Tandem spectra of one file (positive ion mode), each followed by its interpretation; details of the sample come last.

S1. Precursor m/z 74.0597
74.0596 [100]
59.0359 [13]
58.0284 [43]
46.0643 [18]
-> The ion is C3H8NO+. Possibly formed in the source. Observed at 132 s.
Fragment ions: m/z 46.0643 C2H8N+; m/z 58.0284 C2H4NO+; m/z 74.0596 C3H8NO+ precursor

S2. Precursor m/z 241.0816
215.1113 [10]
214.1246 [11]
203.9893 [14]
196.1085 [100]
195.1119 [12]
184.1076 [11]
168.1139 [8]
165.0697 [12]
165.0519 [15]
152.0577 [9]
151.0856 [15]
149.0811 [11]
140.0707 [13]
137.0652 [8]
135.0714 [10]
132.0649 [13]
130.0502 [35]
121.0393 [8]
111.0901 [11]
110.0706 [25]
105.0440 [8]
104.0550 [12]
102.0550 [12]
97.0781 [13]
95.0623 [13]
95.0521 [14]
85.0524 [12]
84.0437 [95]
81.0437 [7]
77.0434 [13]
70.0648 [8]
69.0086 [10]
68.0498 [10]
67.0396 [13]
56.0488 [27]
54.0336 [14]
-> Ion formula probably C10H13N2O5+. A better scan would help confirm this. Observed at 134 s.

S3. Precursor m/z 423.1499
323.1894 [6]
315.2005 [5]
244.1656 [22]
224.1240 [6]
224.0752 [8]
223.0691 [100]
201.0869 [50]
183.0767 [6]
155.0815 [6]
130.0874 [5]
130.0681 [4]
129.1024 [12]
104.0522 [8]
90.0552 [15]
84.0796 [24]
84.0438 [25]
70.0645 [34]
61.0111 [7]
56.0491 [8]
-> Ion formula probably C16H24N4NaO8+. Another ion of the same compound would help confirm this. Observed at 144 s.
Fragment ions: m/z 56.0491 C3H6N+; m/z 70.0645 C4H8N+; m/z 84.0438 C4H6NO+; m/z 90.0552 C3H8NO2+; m/z 129.1024 C6H13N2O+; m/z 130.0874 C6H12NO2+; m/z 155.0815 C7H11N2O2+; m/z 183.0767 C8H11N2O3+; m/z 201.0869 C8H13N2O4+; m/z 223.0691 C8H12N2NaO4+; m/z 224.1240 C7H18N3O5+; m/z 244.1656 C11H22N3O3+

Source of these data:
Sample origin: Pseudomonas aeruginosa
Mass spectrometer: timsTOF Pro
Study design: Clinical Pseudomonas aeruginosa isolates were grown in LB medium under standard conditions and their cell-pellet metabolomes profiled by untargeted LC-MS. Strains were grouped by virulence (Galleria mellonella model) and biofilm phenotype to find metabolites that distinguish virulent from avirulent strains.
Preparation in this study: Cell pellets extracted in methanol with internal standards, dried, resuspended in 50% acetonitrile with 0.1% formic acid; reversed-phase C18 UHPLC on a Bruker timsTOF Pro, ESI positive.
Medium: LB medium
Extract: methanol
Material: bacterial cell pellet
Time: grown to OD600 about 2
Method: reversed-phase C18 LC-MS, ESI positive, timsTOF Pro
Strain: isolate F2165
Study: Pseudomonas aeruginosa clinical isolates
Keywords: Pseudomonas aeruginosa
MassIVE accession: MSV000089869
